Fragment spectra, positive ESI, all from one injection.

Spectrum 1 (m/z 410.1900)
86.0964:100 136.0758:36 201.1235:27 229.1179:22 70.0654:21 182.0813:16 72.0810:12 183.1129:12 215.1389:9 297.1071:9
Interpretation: Tentatively Ile-Asp-Tyr, CCC(C)C(N)C(=O)NC(CC(=O)O)C(=O)NC(Cc1ccc(O)cc1)C(=O)O or a related isomer (C19H27N3O7, [M+H]+). Class: Polypeptides. (p = 0.52). Retention time: 1.8 min.
Chance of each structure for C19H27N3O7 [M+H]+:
Ile-Asp-Tyr, CCC(C)C(N)C(=O)NC(CC(=O)O)C(=O)NC(Cc1ccc(O)cc1)C(=O)O: 37%
Leu-Asp-Tyr, CC(C)CC(N)C(=O)NC(CC(=O)O)C(=O)NC(Cc1ccc(O)cc1)C(=O)O: 8%
none of these: 55%
Assigned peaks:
m/z 70.0654 C4H8N+
m/z 72.0810 C4H10N+
m/z 86.0964 C5H12N+
m/z 136.0758 C8H10NO+
m/z 182.0813 C9H12NO3+
m/z 183.1129 C9H15N2O2+
m/z 201.1235 C9H17N2O3+
m/z 215.1389 C10H19N2O3+
m/z 229.1179 C10H17N2O4+
m/z 297.1071 C13H17N2O6+

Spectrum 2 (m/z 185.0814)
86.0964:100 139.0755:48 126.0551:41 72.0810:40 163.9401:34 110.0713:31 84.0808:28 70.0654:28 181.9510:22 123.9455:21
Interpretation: Mass differences fit CH2O2 to 139.0755. No confident formula. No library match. Retention time: 1.8 min.

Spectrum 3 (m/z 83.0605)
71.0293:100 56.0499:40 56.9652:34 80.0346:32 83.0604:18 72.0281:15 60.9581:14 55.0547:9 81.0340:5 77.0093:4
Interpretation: Ion formula probably C4H7N2+. The call may need more than this one scan. Some main peaks are unassigned, so the spectrum may be mixed. Retention time: 1.8 min.

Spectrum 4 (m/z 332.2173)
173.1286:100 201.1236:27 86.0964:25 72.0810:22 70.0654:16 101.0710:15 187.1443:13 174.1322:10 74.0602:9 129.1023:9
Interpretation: Likely formula C15H29N3O5 ([M+H]+, ion C15H30N3O5+). (p = 0.96). Retention time: 1.9 min.
Chance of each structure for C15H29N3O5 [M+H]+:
Thr-Val-Leu, CC(C)CC(NC(=O)C(NC(=O)C(N)C(C)O)C(C)C)C(=O)O: 20%
Thr-Val-Ile, CCC(C)C(NC(=O)C(NC(=O)C(N)C(C)O)C(C)C)C(=O)O: 14%
none of these: 66%
Assigned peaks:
m/z 70.0654 C4H8N+
m/z 72.0810 C4H10N+
m/z 74.0602 C3H8NO+
m/z 86.0964 C5H12N+
m/z 101.0710 C4H9N2O+
m/z 129.1023 C6H13N2O+
m/z 173.1286 C8H17N2O2+
m/z 187.1443 C9H19N2O2+
m/z 201.1236 C9H17N2O3+

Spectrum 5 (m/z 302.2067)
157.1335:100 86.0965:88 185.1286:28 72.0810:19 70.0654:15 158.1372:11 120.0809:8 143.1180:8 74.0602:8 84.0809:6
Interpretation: Tentatively Ala-Ile-Val, CCC(C)C(NC(=O)C(C)N)C(=O)NC(C(=O)O)C(C)C or a related isomer (C14H27N3O4, [M+H]+). (p = 0.56). Retention time: 1.7 min.
Chance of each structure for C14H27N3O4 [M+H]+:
Ala-Ile-Val, CCC(C)C(NC(=O)C(C)N)C(=O)NC(C(=O)O)C(C)C: 56%
Ala-Leu-Val, CC(C)CC(NC(=O)C(C)N)C(=O)NC(C(=O)O)C(C)C: 6%
none of these: 38%
Assigned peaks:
m/z 70.0654 C4H8N+
m/z 72.0810 C4H10N+
m/z 74.0602 C3H8NO+
m/z 84.0809 C5H10N+
m/z 86.0965 C5H12N+
m/z 120.0809 C8H10N+
m/z 143.1180 C7H15N2O+
m/z 157.1335 C8H17N2O+
m/z 185.1286 C9H17N2O2+

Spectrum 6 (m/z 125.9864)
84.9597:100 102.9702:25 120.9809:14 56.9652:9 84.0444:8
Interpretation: Likely calcium adduct ion: CaC3H4NO2+. (p = 0.65). Retention time: 1.8 min.

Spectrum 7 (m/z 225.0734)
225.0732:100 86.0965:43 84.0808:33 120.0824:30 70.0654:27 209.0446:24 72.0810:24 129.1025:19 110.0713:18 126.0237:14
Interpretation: Ion formula probably C6H13N2O7+. Possibly formed in the source. Retention time: 1.7 min.

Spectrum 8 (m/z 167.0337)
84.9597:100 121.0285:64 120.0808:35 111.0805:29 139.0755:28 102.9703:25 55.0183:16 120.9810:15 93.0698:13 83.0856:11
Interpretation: Mass differences fit CH2O2 to 121.0285. Low-mass fragments fit 55.0183 C3H3O+. No confident formula. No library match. Retention time: 1.8 min.

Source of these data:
Organism or sample type: Mus musculus
Acquired on: Q Exactive
Preparation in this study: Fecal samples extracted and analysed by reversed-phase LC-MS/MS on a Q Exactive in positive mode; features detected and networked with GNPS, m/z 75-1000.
Health: obstructive sleep apnea model
Treatment: intermittent hypoxia and hypercapnia
Medium: high-fat diet
Time: age 12.5 weeks
Method: RPLC positive mode Q Exactive
Genotype: Ldlr knockout
Material: feces
Data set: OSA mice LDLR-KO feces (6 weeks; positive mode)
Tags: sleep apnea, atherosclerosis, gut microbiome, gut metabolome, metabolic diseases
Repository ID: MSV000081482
